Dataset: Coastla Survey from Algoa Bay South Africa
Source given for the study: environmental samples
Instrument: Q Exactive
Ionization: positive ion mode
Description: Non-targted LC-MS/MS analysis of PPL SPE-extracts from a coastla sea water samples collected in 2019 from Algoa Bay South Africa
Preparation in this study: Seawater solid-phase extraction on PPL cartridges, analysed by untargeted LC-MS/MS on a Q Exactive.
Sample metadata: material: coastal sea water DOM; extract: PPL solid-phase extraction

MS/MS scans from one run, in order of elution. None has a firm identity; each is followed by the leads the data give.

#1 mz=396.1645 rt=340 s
189.128 (9) [C13H17O+]
217.122 (17) [C14H17O2+]
227.107 (9) [C15H15O2+]
241.122 (11) [C16H17O2+]
255.138 (12) [C17H19O2+]
259.097 (10) [C15H15O4+]
269.120 (9)
269.153 (15) [C18H21O2+]
271.134 (20) [C17H19O3+]
287.128 (11) [C17H19O4+]
287.163 (11)
289.145 (15) [C17H21O4+]
297.114 (9) [C18H17O4+ loss of CH9NO4]
297.148 (17)
299.128 (16) [C18H19O4+ loss of CH7NO4]
301.144 (10) [C18H21O4+ loss of CH5NO4]
315.123 (22) [C18H19O5+ loss of CH7NO3]
315.159 (30)
317.138 (26) [C18H21O5+ loss of CH5NO3]
325.144 (10)
333.133 (20) [C18H21O6+ loss of CH5NO2]
333.168 (23)
343.117 (17) [C19H19O6+ loss of 2 H2O + NH3]
343.154 (30)
361.128 (100) [C19H21O7+ loss of H2O + NH3]
361.166 (37)
379.134 (39)
379.181 (28)
Assignment: C19H26NO8+; most likely C19H22O8 as [M+NH4]+. No structure assigned. (p = 0.86)

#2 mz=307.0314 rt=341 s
193.984 (1)
220.000 (5) [C9H6N3S2+ loss of C3H5NO2]
235.995 (20) [C9H6N3OS2+ loss of C3H5NO]
247.994 (70) [C10H6N3OS2+ loss of C2H5NO]
265.021 (100) [C10H9N4OS2+ loss of C2H2O]
266.005 (1)
289.143 (1)
307.031 (11) [C12H11N4O2S2+ precursor]
Assignment: Tentative composition C12H11N4O2S2+. (p = 0.54)

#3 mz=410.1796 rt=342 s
135.081 (12) [C9H11O+]
179.107 (15) [C11H15O2+]
201.091 (13) [C13H13O2+]
213.090 (12)
213.128 (11) [C15H17O+]
225.128 (12) [C16H17O+]
229.122 (14)
241.122 (27) [C16H17O2+]
259.133 (13) [C16H19O3+]
269.117 (17) [C17H17O3+]
269.153 (12)
283.133 (17) [C18H19O3+]
287.128 (18) [C17H19O4+]
301.143 (20) [C18H21O4+]
311.127 (18) [C19H19O4+ loss of CH9NO4]
311.164 (21)
315.123 (13) [C18H19O5+ loss of C2H9NO3]
329.138 (47) [C19H21O5+ loss of CH7NO3]
329.176 (24)
347.148 (44) [C19H23O6+ loss of CH5NO2]
347.185 (12)
357.133 (51) [C20H21O6+ loss of 2 H2O + NH3]
357.171 (14)
375.142 (100)
375.182 (21)
393.151 (67)
393.193 (15)
410.175 (35)
Assignment: C20H28NO8+; most likely C20H24O8 as [M+NH4]+. No structure assigned. (p = 0.90)

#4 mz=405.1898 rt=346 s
107.086 (14) [C8H11+]
123.081 (16) [C8H11O+]
135.081 (22) [C9H11O+]
157.101 (14) [C12H13+]
159.081 (16) [C11H11O+]
211.112 (14) [C15H15O+]
225.128 (17) [C16H17O+]
229.122 (16) [C15H17O2+]
237.127 (16) [C17H17O+]
243.138 (16) [C16H19O2+]
253.122 (16)
281.154 (17) [C19H21O2+]
283.133 (14) [C18H19O3+]
295.169 (14) [C20H23O2+]
299.128 (14) [C18H19O4+]
313.142 (22)
313.179 (14) [C20H25O3+ loss of C2H4O4]
323.128 (16) [C20H19O4+ loss of C2H10O3]
323.164 (21) [C21H23O3+ loss of CH6O4]
341.138 (30) [C20H21O5+ loss of C2H8O2]
341.175 (22) [C21H25O4+ loss of CH2O2 + H2O]
343.153 (13)
359.148 (17)
359.187 (25) [C21H27O5+ loss of CH2O2]
369.170 (19) [C22H25O5+ loss of 2 H2O]
387.136 (39)
387.186 (38)
405.192 (100) [C22H29O7+ precursor]
Assignment: C22H29O7+; most likely C22H28O7 as [M+H]+. No structure assigned. (p = 0.84)

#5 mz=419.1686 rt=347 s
109.065 (8) [C7H9O+]
119.086 (8) [C9H11+]
123.081 (8) [C8H11O+]
135.081 (9) [C9H11O+]
173.096 (8) [C12H13O+]
175.111 (10) [C12H15O+]
189.091 (8) [C12H13O2+]
199.112 (8) [C14H15O+]
225.128 (8) [C16H17O+]
267.138 (11) [C18H19O2+]
281.154 (7) [C19H21O2+]
283.134 (9) [C18H19O3+]
309.150 (12) [C20H21O3+]
311.165 (9) [C20H23O3+]
313.143 (14) [C19H21O4+]
313.182 (9) [C20H25O3+]
327.160 (12) [C20H23O4+ loss of C2H4O4]
337.181 (10)
339.158 (10)
355.154 (15) [C21H23O5+ loss of CH2O2 + H2O]
355.190 (8)
373.165 (16) [C21H25O6+ loss of CH2O2]
383.148 (11) [C22H23O6+ loss of 2 H2O]
383.189 (8)
401.116 (9)
401.156 (44)
401.199 (12)
419.171 (100) [C22H27O8+ precursor]
Assignment: Tentative composition C22H27O8+. (p = 0.86)

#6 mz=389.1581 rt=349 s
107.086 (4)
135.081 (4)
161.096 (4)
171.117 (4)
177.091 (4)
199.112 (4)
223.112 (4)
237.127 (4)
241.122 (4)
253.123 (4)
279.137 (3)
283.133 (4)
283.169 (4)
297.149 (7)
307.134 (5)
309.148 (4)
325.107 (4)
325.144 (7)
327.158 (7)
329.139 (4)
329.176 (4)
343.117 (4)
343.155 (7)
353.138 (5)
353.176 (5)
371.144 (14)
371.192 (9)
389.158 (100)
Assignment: Losses from the precursor: 2 H2O to 353.138, CH2O2 to 343.155, C2H4O2 to 329.139, CH2O2 + H2O to 325.144. Low-mass fragments fit 171.117 C13H15+, 135.081 C9H11O+, 107.086 C8H11+.

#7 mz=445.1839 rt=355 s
107.086 (35) [C8H11+]
109.065 (40) [C7H9O+]
133.101 (32) [C10H13+]
135.080 (39) [C9H11O+]
145.102 (28) [C11H13+]
147.117 (30) [C11H15+]
149.096 (33) [C10H13O+]
159.081 (43) [C11H11O+]
159.116 (31) [C12H15+]
161.096 (36) [C11H13O+]
167.069 (31)
173.096 (40) [C12H13O+]
175.076 (30) [C11H11O2+]
175.111 (31) [C12H15O+]
177.092 (44) [C11H13O2+]
189.091 (27) [C12H13O2+]
279.136 (27)
307.167 (26)
321.151 (35)
325.142 (36)
339.158 (44)
339.195 (29) [C22H27O3+]
353.137 (33)
381.130 (44)
381.208 (46)
383.188 (31) [C23H27O5+ loss of CH2O3]
409.162 (27)
427.174 (100)
Assignment: C24H29O8+; most likely C24H28O8 as [M+H]+. No structure assigned. A better scan would help confirm this. (p = 0.72)

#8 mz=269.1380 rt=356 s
79.055 (5) [C6H7+]
81.070 (5) [C6H9+]
83.050 (4) [C5H7O+]
93.070 (5) [C7H9+]
97.065 (7) [C6H9O+]
107.049 (5) [C7H7O+]
109.065 (5) [C7H9O+]
111.081 (4) [C7H11O+]
127.075 (15) [C7H11O2+]
135.080 (4) [C9H11O+]
135.117 (4) [C10H15+]
139.075 (7) [C8H11O2+]
145.101 (6) [C11H13+]
149.060 (11) [C9H9O2+]
151.039 (8) [C8H7O3+]
159.117 (6) [C12H15+]
163.111 (4) [C11H15O+]
167.070 (29) [C9H11O3+]
185.080 (5) [C9H13O4+ loss of C5H8O]
187.112 (4) [C13H15O+ loss of CH6O4]
197.080 (5)
205.122 (20) [C13H17O2+ loss of CH2O2 + H2O]
207.138 (8) [C13H19O2+ loss of CH2O3]
223.132 (42)
233.117 (11) [C14H17O3+ loss of 2 H2O]
233.154 (5)
251.128 (70) [C14H19O4+ loss of H2O]
269.138 (100) [C14H21O5+ precursor]
Assignment: C14H21O5+; most likely C14H20O5 as [M+H]+. No structure assigned. (p = 0.86)

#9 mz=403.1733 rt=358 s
107.086 (6) [C8H11+]
121.065 (6) [C8H9O+]
123.081 (6) [C8H11O+]
135.080 (5)
161.096 (7) [C11H13O+]
173.096 (7) [C12H13O+]
201.090 (6)
223.112 (5) [C16H15O+]
227.107 (6) [C15H15O2+]
237.127 (5) [C17H17O+]
253.123 (5) [C17H17O2+]
269.152 (6)
293.151 (6)
295.132 (8)
297.111 (7)
297.148 (9) [C19H21O3+]
311.165 (8) [C20H23O3+ loss of C2H4O4]
321.150 (6) [C21H21O3+ loss of CH6O4]
339.159 (11) [C21H23O4+ loss of CH2O2 + H2O]
339.197 (6)
341.174 (6)
357.131 (6)
357.170 (8) [C21H25O5+ loss of CH2O2]
359.184 (6)
367.153 (9) [C22H23O5+ loss of 2 H2O]
385.125 (10)
385.165 (24) [C22H25O6+ loss of H2O]
403.174 (100) [C22H27O7+ precursor]
Assignment: Tentative composition C22H27O7+. (p = 0.60)

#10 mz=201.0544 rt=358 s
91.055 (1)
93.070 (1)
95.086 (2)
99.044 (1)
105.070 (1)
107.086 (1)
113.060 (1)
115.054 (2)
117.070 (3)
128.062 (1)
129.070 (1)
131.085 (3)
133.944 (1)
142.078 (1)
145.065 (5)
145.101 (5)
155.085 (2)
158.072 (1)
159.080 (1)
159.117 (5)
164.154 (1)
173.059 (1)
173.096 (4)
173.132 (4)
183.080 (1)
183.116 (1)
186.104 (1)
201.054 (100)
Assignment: Tentative composition C12H9O3+. This spectrum alone may not be enough to confirm it.

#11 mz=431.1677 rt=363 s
95.050 (7) [C6H7O+]
107.086 (5) [C8H11+]
119.086 (8) [C9H11+]
121.065 (8) [C8H9O+]
133.101 (7) [C10H13+]
149.096 (6) [C10H13O+]
161.096 (6) [C11H13O+]
173.096 (6) [C12H13O+]
175.111 (5)
227.106 (6) [C15H15O2+]
251.106 (5)
265.122 (5) [C18H17O2+]
307.134 (9) [C20H19O3+]
311.164 (6)
321.148 (8) [C19H22NaO3+]
339.158 (6) [C19H24NaO4+ loss of C2H4O4]
349.142 (7)
349.180 (8)
367.152 (11) [C20H24NaO5+ loss of CH2O2 + H2O]
367.192 (7)
369.166 (7)
371.149 (6)
385.164 (7) [C20H26NaO6+ loss of CH2O2]
395.146 (6)
396.176 (8)
413.157 (13) [C21H26NaO7+ loss of H2O]
413.197 (12)
431.168 (100) [C21H28NaO8+ precursor]
Assignment: Tentative composition C21H28NaO8+. (p = 0.59)

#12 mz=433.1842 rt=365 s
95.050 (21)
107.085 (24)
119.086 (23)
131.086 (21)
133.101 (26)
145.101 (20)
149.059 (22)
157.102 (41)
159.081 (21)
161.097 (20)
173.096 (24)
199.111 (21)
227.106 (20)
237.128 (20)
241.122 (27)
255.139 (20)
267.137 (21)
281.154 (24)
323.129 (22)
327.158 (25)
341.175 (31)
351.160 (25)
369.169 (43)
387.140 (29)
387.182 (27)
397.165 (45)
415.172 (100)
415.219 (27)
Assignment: Candidate ion formulas, none certain: C21H30NaO8+ 0.27. Losses from the precursor: 2 H2O to 397.165, CH2O2 + H2O to 369.169. Low-mass fragments fit 157.102 C12H13+, 145.101 C11H13+, 133.101 C10H13+, 131.086 C10H11+, 119.086 C9H11+, 107.085 C8H11+, 95.050 C6H7O+.

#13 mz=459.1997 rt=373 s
95.086 (24) [C7H11+]
105.070 (26) [C8H9+]
107.086 (32) [C8H11+]
119.086 (25) [C9H11+]
121.101 (30) [C9H13+]
123.080 (28) [C8H11O+]
131.085 (35) [C10H11+]
131.095 (24)
133.101 (24) [C10H13+]
145.101 (33) [C11H13+]
157.102 (24) [C12H13+]
159.080 (31) [C11H11O+]
159.116 (33) [C12H15+]
165.091 (26) [C10H13O2+]
175.113 (34) [C12H15O+]
185.097 (29) [C13H13O+]
187.113 (31) [C13H15O+]
189.091 (28) [C12H13O2+]
219.067 (27) [C12H11O4+]
227.106 (25)
289.068 (25)
309.148 (26) [C20H21O3+]
395.185 (54) [C24H27O5+ loss of CH2O2 + H2O]
397.202 (34) [C24H29O5+ loss of CH2O3]
399.182 (26) [C23H27O6+ loss of C2H4O2]
423.180 (28) [C25H27O6+ loss of 2 H2O]
441.145 (37)
441.196 (100)
Assignment: Tentative composition C25H31O8+. (p = 0.59)

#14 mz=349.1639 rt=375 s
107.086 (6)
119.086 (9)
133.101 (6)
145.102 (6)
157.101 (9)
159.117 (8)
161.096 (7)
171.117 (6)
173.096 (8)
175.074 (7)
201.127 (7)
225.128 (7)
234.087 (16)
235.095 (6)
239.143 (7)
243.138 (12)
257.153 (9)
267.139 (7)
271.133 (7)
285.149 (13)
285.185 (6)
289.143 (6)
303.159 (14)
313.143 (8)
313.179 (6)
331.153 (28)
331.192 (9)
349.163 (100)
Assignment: Losses from the precursor: 2 H2O to 313.143, CH2O2 to 303.159, C2H4O2 to 289.143, CH2O2 + H2O to 285.149. Low-mass fragments fit 171.117 C13H15+, 159.117 C12H15+, 157.101 C12H13+, 145.102 C11H13+, 133.101 C10H13+, 119.086 C9H11+, 107.086 C8H11+.

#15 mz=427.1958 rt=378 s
97.065 (100) [C6H9O+]
99.045 (19) [C5H7O2+]
115.075 (18) [C6H11O2+]
121.101 (18) [C9H13+]
125.060 (16) [C7H9O2+]
133.102 (15) [C10H13+]
147.117 (16) [C11H15+]
161.132 (28) [C12H17+]
163.112 (16) [C11H15O+]
175.112 (17) [C12H15O+]
179.107 (15) [C11H15O2+]
187.112 (20) [C13H15O+]
191.106 (18)
193.122 (17) [C12H17O2+]
201.128 (27) [C14H17O+]
203.106 (20)
205.123 (22) [C13H17O2+]
231.138 (37) [C15H19O2+]
257.154 (29) [C17H21O2+]
259.170 (15) [C17H23O2+]
275.164 (17) [C17H23O3+]
303.159 (38) [C18H23O4+]
305.138 (16) [C17H21O5+]
323.147 (22)
331.154 (23) [C19H23O5+ loss of C2H8O4]
349.165 (35) [C19H25O6+ loss of C2H6O3]
363.184 (21)
367.175 (20) [C19H27O7+ loss of C2H4O2]
Assignment: C21H31O9+; most likely C21H30O9 as [M+H]+. No structure assigned. (p = 0.82)

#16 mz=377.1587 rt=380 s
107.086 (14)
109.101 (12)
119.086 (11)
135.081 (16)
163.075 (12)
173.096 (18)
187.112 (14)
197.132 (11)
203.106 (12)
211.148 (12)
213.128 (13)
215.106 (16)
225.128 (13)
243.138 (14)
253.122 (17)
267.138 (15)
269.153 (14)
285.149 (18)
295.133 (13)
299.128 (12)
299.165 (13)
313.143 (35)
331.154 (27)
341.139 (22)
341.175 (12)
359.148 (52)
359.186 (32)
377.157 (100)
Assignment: Losses from the precursor: 2 H2O to 341.139, CH2O2 to 331.154, CH2O2 + H2O to 313.143, C6H10O5 to 215.106. Low-mass fragments fit 119.086 C9H11+, 109.101 C8H13+, 107.086 C8H11+.

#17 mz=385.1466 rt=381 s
81.070 (1)
111.045 (1)
119.086 (1)
121.101 (1)
127.037 (3) [C4H8NaO3+]
135.080 (2) [C9H11O+]
139.075 (1)
145.101 (1)
147.117 (2) [C11H15+]
149.096 (1)
159.117 (1)
161.096 (1)
195.063 (26) [C8H12NaO4+]
213.073 (37) [C8H14NaO5+]
215.107 (1)
229.084 (1)
251.143 (1)
281.099 (30) [C12H18NaO6+]
299.110 (29) [C12H20NaO7+ loss of C4H6O2]
311.164 (1)
321.148 (2)
339.159 (1)
339.195 (1)
350.168 (2)
367.115 (1)
367.155 (3)
368.178 (1)
385.148 (100) [C16H26NaO9+ precursor]
Assignment: [M+Na]+ of C16H26O9, probably CC(O)CC(=O)OC(C)CC(=O)OC(C)CC(=O)OC(C)CC(=O)O. Class: Carboxylic acids and derivatives. (p = 0.76).
Chance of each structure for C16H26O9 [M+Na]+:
  CC(O)CC(=O)OC(C)CC(=O)OC(C)CC(=O)OC(C)CC(=O)O: 76%
  not listed: 24%

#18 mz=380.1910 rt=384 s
87.045 (100) [C4H7O2+]
105.055 (20) [C4H9O3+]
125.096 (8) [C8H13O+]
155.070 (80) [C8H11O3+]
171.117 (6) [C13H15+]
173.081 (47) [C8H13O4+]
187.113 (5) [C13H15O+]
191.075 (6)
191.091 (35) [C8H15O5+]
241.106 (7)
257.153 (5)
259.117 (29)
271.135 (7)
277.128 (9) [C12H21O7+]
281.153 (6)
285.148 (10)
289.145 (5)
299.130 (7)
299.165 (18)
316.162 (9) [C11H26NO9+ loss of C5H4]
317.139 (12)
317.175 (12)
327.160 (13)
345.132 (7)
345.170 (27)
362.164 (7)
363.141 (21)
363.184 (14)
Assignment: [M+NH4]+ of C16H26O9; best candidate, uncertain: CC(O)CC(=O)OC(C)CC(=O)OC(C)CC(=O)OC(C)CC(=O)O. Class: Carboxylic acids and derivatives. (p = 0.68).
Chance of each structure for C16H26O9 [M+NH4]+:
  CC(O)CC(=O)OC(C)CC(=O)OC(C)CC(=O)OC(C)CC(=O)O: 68%
  not listed: 32%

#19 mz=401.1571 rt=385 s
79.055 (3) [C6H7+]
93.071 (3) [C7H9+]
107.086 (3) [C8H11+]
121.065 (4) [C8H9O+]
123.081 (3) [C8H11O+]
145.101 (4) [C11H13+]
153.091 (3) [C9H13O2+]
161.096 (4) [C11H13O+]
215.107 (5) [C14H15O2+]
221.134 (4) [C17H17+]
223.112 (4) [C16H15O+]
239.107 (3) [C16H15O2+]
281.155 (4) [C19H21O2+]
295.132 (4)
309.151 (5) [C20H21O3+ loss of H5NaO4]
309.185 (3)
327.158 (4) [C18H24NaO4+ loss of C2H2O3]
337.143 (5) [C19H22NaO4+ loss of CH2O2 + H2O]
337.180 (6)
339.158 (4) [C19H24NaO4+ loss of CH2O3]
355.153 (5) [C19H24NaO5+ loss of CH2O2]
355.191 (7)
357.166 (4)
365.138 (5)
366.159 (4)
383.147 (15) [C20H24NaO6+ loss of H2O]
383.188 (11)
401.157 (100) [C20H26NaO7+ precursor]
Assignment: C20H26NaO7+; most likely C20H26O7 as [M+Na]+. No structure assigned. (p = 0.89)
